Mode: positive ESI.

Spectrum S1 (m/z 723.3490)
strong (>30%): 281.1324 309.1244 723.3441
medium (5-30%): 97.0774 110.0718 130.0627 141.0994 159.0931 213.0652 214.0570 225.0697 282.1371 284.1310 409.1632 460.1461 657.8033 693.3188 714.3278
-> Low-mass fragments fit 97.0774 C5H9N2+. Eluted at 318 s.

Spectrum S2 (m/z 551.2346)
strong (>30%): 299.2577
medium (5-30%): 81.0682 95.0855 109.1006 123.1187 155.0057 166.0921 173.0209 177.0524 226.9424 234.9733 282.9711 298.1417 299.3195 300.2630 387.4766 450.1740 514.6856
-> Low-mass fragments fit 123.1187 C9H15+. Eluted at 367 s.

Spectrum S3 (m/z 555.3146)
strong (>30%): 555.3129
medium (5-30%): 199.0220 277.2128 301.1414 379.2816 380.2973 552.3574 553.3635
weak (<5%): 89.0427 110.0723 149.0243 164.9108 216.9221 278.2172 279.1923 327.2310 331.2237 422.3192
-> Best ion formula, uncertain: C27H48NaO10+. Another ion of the same compound would help confirm this. Eluted at 435 s.

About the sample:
Source given for the study: environmental samples
Mass spectrometer: maXis
Preparation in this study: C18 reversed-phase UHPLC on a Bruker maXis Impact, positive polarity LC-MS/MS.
Material: bacterial isolate
Setting: cave
Study: Cave Bacteria Metabolic Profiling
MassIVE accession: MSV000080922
